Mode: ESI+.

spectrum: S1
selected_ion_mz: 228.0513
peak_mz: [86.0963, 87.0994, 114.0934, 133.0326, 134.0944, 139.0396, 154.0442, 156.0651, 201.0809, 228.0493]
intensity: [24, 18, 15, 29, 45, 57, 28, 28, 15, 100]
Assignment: Tentative composition C9H10NO6+. A better scan would help confirm this. Observed at 1.1 min.

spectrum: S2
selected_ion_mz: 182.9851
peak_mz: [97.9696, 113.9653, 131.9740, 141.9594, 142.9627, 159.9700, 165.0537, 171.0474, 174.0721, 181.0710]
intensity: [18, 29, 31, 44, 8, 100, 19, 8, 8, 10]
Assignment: Reads as inorganic or metal-containing ion. Observed at 1.2 min.

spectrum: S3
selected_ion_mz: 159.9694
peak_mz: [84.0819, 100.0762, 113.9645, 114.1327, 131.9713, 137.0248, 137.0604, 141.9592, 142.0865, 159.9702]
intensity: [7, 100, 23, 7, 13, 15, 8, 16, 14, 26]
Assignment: Tentative composition C4H2NO4S+. A better scan would help confirm this. Some main peaks are unassigned, so the spectrum may be mixed. Observed at 1.2 min.

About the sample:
Organism or sample type: Mus musculus
Acquired on: maXis
Treatment: Streptococcus with PIC
Material: cecum
Dataset: CalTech murine model autism study
